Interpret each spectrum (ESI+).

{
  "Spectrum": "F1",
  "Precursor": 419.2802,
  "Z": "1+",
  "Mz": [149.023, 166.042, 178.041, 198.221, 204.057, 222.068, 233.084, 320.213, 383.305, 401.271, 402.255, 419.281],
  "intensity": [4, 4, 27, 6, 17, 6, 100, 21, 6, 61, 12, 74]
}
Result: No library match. Formula candidates: C25H40ClN2O+ (97% of fragment height). Top candidate: [M+H]+ of C25H39ClN2O. Under C25H40ClN2O+: peaks explained: 402.255 C25H37ClNO+, 401.271 C25H38ClN2+, 383.305 C25H39N2O+, 320.213 C20H31ClN+, 233.084 C13H14ClN2+, 222.068 C12H13ClNO+, 204.057 C12H11ClN+, 198.221 C13H28N+, 178.041 C10H9ClN+, 166.042 C9H9ClN+. Precursor loses NH3 to 402.255, H2O to 401.271. Eluted at 1669 s.

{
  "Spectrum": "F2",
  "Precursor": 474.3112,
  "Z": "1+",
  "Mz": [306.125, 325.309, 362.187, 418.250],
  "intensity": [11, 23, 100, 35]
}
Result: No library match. Formula candidates: C28H45NO3P+ (95% of fragment height). Precursor loses C4H8 to 418.250. Eluted at 1766 s.

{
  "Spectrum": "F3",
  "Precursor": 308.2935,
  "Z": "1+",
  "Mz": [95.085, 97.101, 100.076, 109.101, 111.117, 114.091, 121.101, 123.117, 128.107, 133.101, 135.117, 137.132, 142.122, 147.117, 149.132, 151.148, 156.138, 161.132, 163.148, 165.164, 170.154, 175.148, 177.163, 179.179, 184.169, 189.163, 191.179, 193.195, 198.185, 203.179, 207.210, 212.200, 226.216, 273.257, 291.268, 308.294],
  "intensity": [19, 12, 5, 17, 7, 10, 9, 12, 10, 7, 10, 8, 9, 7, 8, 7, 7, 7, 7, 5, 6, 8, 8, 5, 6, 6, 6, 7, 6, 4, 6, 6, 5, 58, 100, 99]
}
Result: Likely the lipid FA 20:2 amide (C20H37NO, [M+H]+). Estimated probability 0.88. Eluted at 1532 s.
Peak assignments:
308.294 precursor
291.268 C20H35O+ (loss of NH3)
273.257 C20H33+ (loss of H2O + NH3)
226.216 C14H28NO+ (loss of C6H10)
212.200 C13H26NO+ (loss of C7H12)
207.210 C15H27+ (loss of C5H11NO)
198.185 C12H24NO+ (loss of C8H14)
193.195 C14H25+ (loss of C6H13NO)
191.179 C14H23+ (loss of C6H15NO)
184.169 C11H22NO+ (loss of C9H16)
179.179 C13H23+ (loss of C7H15NO)
177.163 C13H21+ (loss of C7H17NO)
170.154 C10H20NO+ (loss of C10H18)
165.164 C12H21+ (loss of C8H17NO)
163.148 C12H19+ (loss of C8H19NO)
161.132 C12H17+ (loss of C8H21NO)
156.138 C9H18NO+ (loss of C11H20)
151.148 C11H19+ (loss of C9H19NO)
149.132 C11H17+ (loss of C9H21NO)
147.117 C11H15+ (loss of C9H23NO)
142.122 C8H16NO+ (loss of C12H22)
137.132 C10H17+ (loss of C10H21NO)
135.117 C10H15+ (loss of C10H23NO)
133.101 C10H13+ (loss of C10H25NO)
128.107 C7H14NO+ (loss of C13H24)
123.117 C9H15+ (loss of C11H23NO)
121.101 C9H13+ (loss of C11H25NO)
114.091 C6H12NO+ (loss of C14H26)
111.117 C8H15+ (loss of C12H23NO)
109.101 C8H13+ (loss of C12H25NO)
100.076 C5H10NO+
97.101 C7H13+
95.085 C7H11+

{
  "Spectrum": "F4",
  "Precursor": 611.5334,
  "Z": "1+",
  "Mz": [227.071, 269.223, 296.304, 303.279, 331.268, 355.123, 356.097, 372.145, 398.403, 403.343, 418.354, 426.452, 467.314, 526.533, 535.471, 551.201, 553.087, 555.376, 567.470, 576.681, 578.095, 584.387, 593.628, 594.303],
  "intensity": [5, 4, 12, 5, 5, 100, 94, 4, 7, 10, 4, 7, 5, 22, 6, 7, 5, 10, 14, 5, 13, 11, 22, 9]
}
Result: Reads as siloxane background ion. This scan alone may not settle the call. Estimated probability 0.93. Eluted at 1686 s.

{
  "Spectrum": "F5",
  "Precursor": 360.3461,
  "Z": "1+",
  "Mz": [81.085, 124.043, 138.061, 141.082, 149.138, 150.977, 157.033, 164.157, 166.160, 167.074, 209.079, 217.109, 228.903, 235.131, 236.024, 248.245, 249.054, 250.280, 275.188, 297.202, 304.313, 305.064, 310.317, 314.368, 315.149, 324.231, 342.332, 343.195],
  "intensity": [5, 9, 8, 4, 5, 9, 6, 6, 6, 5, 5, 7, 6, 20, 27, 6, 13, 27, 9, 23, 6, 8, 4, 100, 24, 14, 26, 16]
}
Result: Best ion formula, uncertain: C21H46NO3+. Some main peaks are unassigned, so the spectrum may be mixed. Eluted at 1711 s.

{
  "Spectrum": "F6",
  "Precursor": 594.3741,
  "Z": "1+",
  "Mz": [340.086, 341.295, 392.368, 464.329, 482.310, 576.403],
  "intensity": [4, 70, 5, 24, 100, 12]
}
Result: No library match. Formula candidates: C29H57NO9P+ (65% of fragment height). Top candidate: [M+H]+ of C29H56NO9P. Eluted at 1501 s.

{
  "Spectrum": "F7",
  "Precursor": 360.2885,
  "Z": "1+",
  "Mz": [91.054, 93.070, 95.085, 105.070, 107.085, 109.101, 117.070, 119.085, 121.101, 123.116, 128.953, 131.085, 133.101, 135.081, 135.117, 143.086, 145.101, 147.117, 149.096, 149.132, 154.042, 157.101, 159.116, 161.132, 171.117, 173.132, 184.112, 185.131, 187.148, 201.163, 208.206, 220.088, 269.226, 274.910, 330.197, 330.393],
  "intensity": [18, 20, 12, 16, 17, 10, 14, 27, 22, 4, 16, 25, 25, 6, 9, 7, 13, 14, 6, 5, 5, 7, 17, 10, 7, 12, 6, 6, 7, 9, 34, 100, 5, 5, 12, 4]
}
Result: Ion formula C23H38NO2+; adduct and structure open. Estimated probability 0.93. Eluted at 1809 s.
Peak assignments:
269.226 C20H29+ (loss of C3H9NO2)
208.206 C14H26N+ (loss of C9H12O2)
201.163 C15H21+ (loss of C8H17NO2)
187.148 C14H19+ (loss of C9H19NO2)
184.112 C13H14N+ (loss of C10H24O2)
173.132 C13H17+ (loss of C10H21NO2)
171.117 C13H15+ (loss of C10H23NO2)
161.132 C12H17+ (loss of C11H21NO2)
159.116 C12H15+
157.101 C12H13+
149.132 C11H17+
149.096 C10H13O+
147.117 C11H15+
145.101 C11H13+
143.086 C11H11+
135.117 C10H15+
135.081 C9H11O+
133.101 C10H13+
131.085 C10H11+
121.101 C9H13+
119.085 C9H11+
117.070 C9H9+
109.101 C8H13+
107.085 C8H11+
105.070 C8H9+
95.085 C7H11+
93.070 C7H9+
91.054 C7H7+

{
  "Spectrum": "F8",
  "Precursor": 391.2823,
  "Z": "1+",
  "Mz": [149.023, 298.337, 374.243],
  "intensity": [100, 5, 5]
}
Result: Ion C24H39O4+, likely [M+H]+ of C24H38O4; structure open. Class: Benzene and substituted derivatives. Estimated probability 0.82. Eluted at 1509 s.
Peak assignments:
149.023 C8H5O3+
Structure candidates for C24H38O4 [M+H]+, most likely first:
Dioctyl Phthalate, CCCCCCCCOC(=O)c1ccccc1C(=O)OCCCCCCCC (8%)
Diisooctyl phthalate, CC(C)CCCCCOC(=O)c1ccccc1C(=O)OCCCCCC(C)C (6%)
Di-n-2-propylpentylphthalate, CCCC(CCC)COC(=O)c1ccccc1C(=O)OCC(CCC)CCC (5%)
not listed (81%)

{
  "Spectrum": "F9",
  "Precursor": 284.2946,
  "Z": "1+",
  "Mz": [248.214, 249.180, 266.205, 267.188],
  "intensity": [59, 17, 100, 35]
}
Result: Best ion formula, uncertain: C18H38NO+. Some main peaks are unassigned, so the spectrum may be mixed. Eluted at 1705 s.

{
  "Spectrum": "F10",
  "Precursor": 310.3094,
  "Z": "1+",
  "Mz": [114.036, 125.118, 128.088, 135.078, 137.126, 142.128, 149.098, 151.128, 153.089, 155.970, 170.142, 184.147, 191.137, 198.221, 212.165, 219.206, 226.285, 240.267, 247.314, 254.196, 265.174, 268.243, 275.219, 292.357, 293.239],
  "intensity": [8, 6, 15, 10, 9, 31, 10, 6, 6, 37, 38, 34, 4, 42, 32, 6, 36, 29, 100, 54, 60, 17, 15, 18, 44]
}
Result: Best ion formula, uncertain: C20H40NO+. Eluted at 1622 s.

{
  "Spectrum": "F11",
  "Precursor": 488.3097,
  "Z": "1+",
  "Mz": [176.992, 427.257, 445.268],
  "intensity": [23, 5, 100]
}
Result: Likely the lipid LPE O-18:1 (C23H48NO6P, [M+Na]+). Estimated probability 0.72. Eluted at 1580 s.
Peak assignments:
445.268 C21H43NaO6P+ (loss of C2H5N)
427.257 C21H41NaO5P+ (loss of C2H7NO)
176.992 C3H7NaO5P+

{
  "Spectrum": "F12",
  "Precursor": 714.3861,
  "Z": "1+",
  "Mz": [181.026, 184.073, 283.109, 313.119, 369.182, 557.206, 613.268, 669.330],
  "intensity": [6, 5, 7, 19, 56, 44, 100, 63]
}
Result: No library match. Formula candidates: C30H61NNaO16+ (98% of fragment height). Precursor loses C2H7N to 669.330. Eluted at 1492 s.

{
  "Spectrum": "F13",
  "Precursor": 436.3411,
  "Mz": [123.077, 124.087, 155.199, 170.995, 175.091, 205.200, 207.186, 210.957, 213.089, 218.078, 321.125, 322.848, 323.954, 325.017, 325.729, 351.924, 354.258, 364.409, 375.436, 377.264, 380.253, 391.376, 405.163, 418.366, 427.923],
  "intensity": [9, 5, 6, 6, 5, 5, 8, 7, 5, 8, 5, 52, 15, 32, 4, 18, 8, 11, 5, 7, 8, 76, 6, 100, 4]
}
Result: Best ion formula, uncertain: C26H46NO4+. Some main peaks are unassigned, so the spectrum may be mixed. Eluted at 1727 s.

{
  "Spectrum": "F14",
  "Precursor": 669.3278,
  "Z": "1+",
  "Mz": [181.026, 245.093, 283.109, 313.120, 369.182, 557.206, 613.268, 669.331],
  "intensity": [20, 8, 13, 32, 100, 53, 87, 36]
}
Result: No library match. Formula candidates: C41H46N2NaO5+ (100% of fragment height). Precursor loses C4H8 to 613.268. Eluted at 1486 s.

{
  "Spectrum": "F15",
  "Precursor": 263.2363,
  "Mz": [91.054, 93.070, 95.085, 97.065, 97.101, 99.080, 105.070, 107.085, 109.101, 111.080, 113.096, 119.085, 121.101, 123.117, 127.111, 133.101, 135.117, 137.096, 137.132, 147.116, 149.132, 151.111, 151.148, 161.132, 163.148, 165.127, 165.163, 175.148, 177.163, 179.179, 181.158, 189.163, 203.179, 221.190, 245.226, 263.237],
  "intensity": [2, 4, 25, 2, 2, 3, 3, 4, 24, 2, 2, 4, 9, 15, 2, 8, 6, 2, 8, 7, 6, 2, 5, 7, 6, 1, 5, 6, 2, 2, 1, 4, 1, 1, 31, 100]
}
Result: Ion formula C18H31O+; adduct and structure open. Class: Fatty Acyls. Estimated probability 1.00. Eluted at 1631 s.
Peak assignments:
263.237 precursor
245.226 C18H29+ (loss of H2O)
221.190 C15H25O+ (loss of C3H6)
203.179 C15H23+ (loss of C3H8O)
189.163 C14H21+ (loss of C4H10O)
181.158 C12H21O+ (loss of C6H10)
179.179 C13H23+ (loss of C5H8O)
177.163 C13H21+ (loss of C5H10O)
175.148 C13H19+ (loss of C5H12O)
165.163 C12H21+ (loss of C6H10O)
165.127 C11H17O+ (loss of C7H14)
163.148 C12H19+ (loss of C6H12O)
161.132 C12H17+ (loss of C6H14O)
151.148 C11H19+ (loss of C7H12O)
151.111 C10H15O+ (loss of C8H16)
149.132 C11H17+ (loss of C7H14O)
147.116 C11H15+ (loss of C7H16O)
137.132 C10H17+ (loss of C8H14O)
137.096 C9H13O+ (loss of C9H18)
135.117 C10H15+ (loss of C8H16O)
133.101 C10H13+ (loss of C8H18O)
127.111 C8H15O+ (loss of C10H16)
123.117 C9H15+ (loss of C9H16O)
121.101 C9H13+ (loss of C9H18O)
119.085 C9H11+ (loss of C9H20O)
113.096 C7H13O+ (loss of C11H18)
111.080 C7H11O+ (loss of C11H20)
109.101 C8H13+ (loss of C10H18O)
107.085 C8H11+ (loss of C10H20O)
105.070 C8H9+ (loss of C10H22O)
99.080 C6H11O+ (loss of C12H20)
97.101 C7H13+ (loss of C11H18O)
97.065 C6H9O+ (loss of C12H22)
95.085 C7H11+ (loss of C11H20O)
93.070 C7H9+ (loss of C11H22O)
91.054 C7H7+ (loss of C11H24O)

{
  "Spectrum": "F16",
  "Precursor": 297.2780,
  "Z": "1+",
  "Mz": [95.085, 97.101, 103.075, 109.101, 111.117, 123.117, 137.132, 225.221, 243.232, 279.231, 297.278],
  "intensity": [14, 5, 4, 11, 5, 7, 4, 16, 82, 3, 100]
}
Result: Best ion formula, uncertain: C19H37O2+. Estimated probability 0.81. Eluted at 1721 s.
Peak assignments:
297.278 precursor
243.232 C15H31O2+ (loss of C4H6)
225.221 C15H29O+ (loss of C4H8O)
137.132 C10H17+ (loss of C9H20O2)
123.117 C9H15+ (loss of C10H22O2)
111.117 C8H15+ (loss of C11H22O2)
109.101 C8H13+ (loss of C11H24O2)
103.075 C5H11O2+ (loss of C14H26)
97.101 C7H13+
95.085 C7H11+
Structure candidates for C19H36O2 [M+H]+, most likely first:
cyclobutyl pentadecanoate, CCCCCCCCCCCCCCC(=O)OC1CCC1 (27%)
not listed (73%)

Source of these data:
Source: Mus musculus
MS platform: LTQ Orbitrap Velos
Study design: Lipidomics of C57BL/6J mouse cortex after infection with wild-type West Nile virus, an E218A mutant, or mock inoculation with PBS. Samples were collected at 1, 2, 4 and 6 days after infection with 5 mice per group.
Strain: C57BL/6J
Extract: MPLEx chloroform/methanol, lipid phase
Treatment: mock (PBS)
Material: brain cortex
Time: 4 days
Method: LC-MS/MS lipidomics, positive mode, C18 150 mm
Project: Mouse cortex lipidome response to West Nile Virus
Keywords: omics, lipidomics, WNV
